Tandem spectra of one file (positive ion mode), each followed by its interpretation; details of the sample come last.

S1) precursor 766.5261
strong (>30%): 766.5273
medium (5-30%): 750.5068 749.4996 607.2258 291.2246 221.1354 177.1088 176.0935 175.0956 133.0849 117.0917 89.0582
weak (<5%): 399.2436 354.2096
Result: Tentative composition C39H76NO13+. Estimated probability 0.58. tR 2.5 min.
Peaks:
  766.5273 = precursor
  749.4996 = C39H73O13+ (NH3 lost)
  354.2096 = C15H32NO8+
  221.1354 = C10H21O5+
  175.0956 = C8H15O4+
  133.0849 = C6H13O3+
  117.0917 = C6H13O2+
  89.0582 = C4H9O2+

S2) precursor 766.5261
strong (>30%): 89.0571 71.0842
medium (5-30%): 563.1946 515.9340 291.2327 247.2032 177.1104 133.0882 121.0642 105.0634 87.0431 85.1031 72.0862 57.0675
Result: The ion is C39H76NO13+. This scan alone may not settle the call. Estimated probability 0.93. tR 2.5 min.
Peaks:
  291.2327 = C19H31O2+
  247.2032 = C17H27O+
  177.1104 = C8H17O4+
  121.0642 = C8H9O+
  87.0431 = C4H7O2+
  71.0842 = C5H11+

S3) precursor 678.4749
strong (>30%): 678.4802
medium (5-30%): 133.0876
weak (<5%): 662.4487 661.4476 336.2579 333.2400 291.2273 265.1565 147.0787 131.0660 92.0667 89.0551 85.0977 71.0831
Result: Tentative composition C35H68NO11+. Estimated probability 0.85. tR 2.5 min.
Peaks:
  678.4802 = precursor
  662.4487 = C34H64NO11+ (CH4 lost)
  661.4476 = C35H65O11+ (NH3 lost)
  333.2400 = C21H33O3+
  265.1565 = C19H21O+
  147.0787 = C10H11O+

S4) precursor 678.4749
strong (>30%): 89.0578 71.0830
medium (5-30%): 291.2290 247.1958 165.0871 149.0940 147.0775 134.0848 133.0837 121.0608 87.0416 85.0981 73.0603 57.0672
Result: Tentative composition C35H68NO11+. This scan alone may not settle the call. Much of the strong signal is not assigned to this ion. tR 2.5 min.

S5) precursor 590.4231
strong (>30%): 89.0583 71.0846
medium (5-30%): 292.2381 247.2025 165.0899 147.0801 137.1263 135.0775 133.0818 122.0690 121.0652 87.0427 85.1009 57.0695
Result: [M+NH4]+ of C31H56O9; a weak lead is CCCCCCCCCc1ccc(OCCOCCOCCOCCOCCOCCOCCOCCO)cc1 or something close to it. Estimated probability 0.52. tR 2.5 min.
Ranked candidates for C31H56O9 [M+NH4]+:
  0.42 CCCCCCCCCc1ccc(OCCOCCOCCOCCOCCOCCOCCOCCO)cc1
  0.07 CCCCCCC(C)(C)c1ccc(OCCOCCOCCOCCOCCOCCOCCOCCO)cc1
  0.03 CCC(C)CCC(CC)c1ccc(OCCOCCOCCOCCOCCOCCOCCOCCO)cc1
  0.48 none of these
Peaks:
  247.2025 = C17H27O+
  165.0899 = C10H13O2+
  147.0801 = C10H11O+
  121.0652 = C8H9O+
  87.0427 = C4H7O2+
  85.1009 = C6H13+
  71.0846 = C5H11+
  57.0695 = C4H9+

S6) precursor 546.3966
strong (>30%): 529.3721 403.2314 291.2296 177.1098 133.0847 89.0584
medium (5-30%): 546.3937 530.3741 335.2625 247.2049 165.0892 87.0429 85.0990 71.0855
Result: [M+NH4]+ of C29H52O8; a weak lead is CCCCCCCCCc1ccc(OCCOCCOCCOCCOCCOCCOCCO)cc1 or something close to it. Likely class: Phenol ethers. Estimated probability 0.52. tR 2.5 min.
Ranked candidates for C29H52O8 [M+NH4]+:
  0.22 CCCCCCCCCc1ccc(OCCOCCOCCOCCOCCOCCOCCO)cc1
  0.06 CCCCCCC(C)(C)c1ccc(OCCOCCOCCOCCOCCOCCOCCO)cc1
  0.72 none of these
Peaks:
  546.3937 = precursor
  529.3721 = C29H53O8+ (NH3 lost)
  403.2314 = C20H35O8+ (C9H21N lost)
  291.2296 = C19H31O2+
  247.2049 = C17H27O+
  165.0892 = C10H13O2+
  87.0429 = C4H7O2+
  71.0855 = C5H11+

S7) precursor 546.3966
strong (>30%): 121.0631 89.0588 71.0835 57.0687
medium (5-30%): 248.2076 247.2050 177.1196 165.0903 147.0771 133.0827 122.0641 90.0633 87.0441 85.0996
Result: [M+NH4]+ of C29H52O8; a weak lead is CCCCCCCCCc1ccc(OCCOCCOCCOCCOCCOCCOCCO)cc1 or something close to it. This scan alone may not settle the call. Estimated probability 0.51. tR 2.5 min.
Ranked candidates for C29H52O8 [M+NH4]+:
  0.20 CCCCCCCCCc1ccc(OCCOCCOCCOCCOCCOCCOCCO)cc1
  0.06 CCCCCCC(C)(C)c1ccc(OCCOCCOCCOCCOCCOCCOCCO)cc1
  0.74 none of these
Peaks:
  247.2050 = C17H27O+
  165.0903 = C10H13O2+
  121.0631 = C8H9O+
  87.0441 = C4H7O2+
  85.0996 = C6H13+
  57.0687 = C4H9+

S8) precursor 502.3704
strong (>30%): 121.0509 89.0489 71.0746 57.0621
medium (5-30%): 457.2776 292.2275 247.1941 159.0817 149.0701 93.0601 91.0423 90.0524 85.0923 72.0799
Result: Tentative composition C27H52NO7+. This scan alone may not settle the call. Much of the strong signal is not assigned to this ion. tR 2.6 min.

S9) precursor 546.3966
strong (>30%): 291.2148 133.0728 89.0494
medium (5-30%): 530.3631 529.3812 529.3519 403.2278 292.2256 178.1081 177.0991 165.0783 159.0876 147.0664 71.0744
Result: Tentative composition C29H56NO8+. This scan alone may not settle the call. Estimated probability 0.90. tR 2.6 min.
Peaks:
  530.3631 = C28H52NO8+ (CH4 lost)
  403.2278 = C20H35O8+ (C9H21N lost)
  292.2256 = C18H30NO2+
  291.2148 = C15H31O5+
  178.1081 = C7H16NO4+

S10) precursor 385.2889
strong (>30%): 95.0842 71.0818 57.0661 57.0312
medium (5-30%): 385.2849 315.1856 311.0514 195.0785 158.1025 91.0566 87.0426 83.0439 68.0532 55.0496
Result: Tentative composition C20H42NaO5+. Another ion of the same compound would help confirm this. tR 2.6 min.

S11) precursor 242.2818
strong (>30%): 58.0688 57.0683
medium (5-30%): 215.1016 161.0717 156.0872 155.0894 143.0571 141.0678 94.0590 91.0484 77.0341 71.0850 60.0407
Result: The ion is C16H36N+. Likely class: Organonitrogen compounds. This scan alone may not settle the call. Estimated probability 0.95. tR 2.6 min.
Peaks:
  71.0850 = C5H11+ (C11H25N lost)
  57.0683 = C4H9+ (C12H27N lost)

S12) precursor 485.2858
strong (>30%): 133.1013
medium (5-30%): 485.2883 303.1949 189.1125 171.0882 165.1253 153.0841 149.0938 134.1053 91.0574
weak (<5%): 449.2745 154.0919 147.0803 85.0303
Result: [M+H]+ of C29H40O6; best candidate, uncertain: CCCc1ccc(C2OC(C(O)CO)C3OC(c4ccc(CCC)cc4)OC(CCC)C3O2)cc1. This scan alone may not settle the call. Estimated probability 0.52. tR 2.7 min.
Ranked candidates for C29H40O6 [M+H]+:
  0.52 CCCc1ccc(C2OC(C(O)CO)C3OC(c4ccc(CCC)cc4)OC(CCC)C3O2)cc1
  0.48 none of these
Peaks:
  485.2883 = precursor
  303.1949 = C19H27O3+ (C10H14O3 lost)
  189.1125 = C9H17O4+
  165.1253 = C11H17O+
  147.0803 = C10H11O+
  133.1013 = C10H13+

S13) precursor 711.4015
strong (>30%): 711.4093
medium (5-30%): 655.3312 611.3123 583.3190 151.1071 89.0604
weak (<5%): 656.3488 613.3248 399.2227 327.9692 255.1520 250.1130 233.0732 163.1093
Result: Low-mass fragments fit 89.0604 C4H9O2+. Often a marker: 89.0604 (polyethylene glycol unit); isomers are possible. tR 2.7 min.

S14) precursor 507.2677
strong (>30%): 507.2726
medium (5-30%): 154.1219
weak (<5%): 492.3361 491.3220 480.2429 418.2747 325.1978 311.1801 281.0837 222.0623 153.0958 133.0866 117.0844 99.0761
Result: Tentative composition C29H40NaO6+. This scan alone may not settle the call. tR 2.7 min.

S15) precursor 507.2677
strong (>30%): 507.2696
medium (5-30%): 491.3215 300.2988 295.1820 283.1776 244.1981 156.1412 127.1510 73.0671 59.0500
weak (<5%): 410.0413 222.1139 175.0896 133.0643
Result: Tentative composition C29H40NaO6+. This scan alone may not settle the call. tR 2.7 min.

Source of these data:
Species: Antarctic bacteria
Mass spectrometer: Agilent QTOF
Treatment: sodium nitroprusside (SNP)
Medium: SCA
Project: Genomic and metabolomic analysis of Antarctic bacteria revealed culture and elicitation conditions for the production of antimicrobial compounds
Keywords: Metabolome, Antarctic, Bacteria
Repository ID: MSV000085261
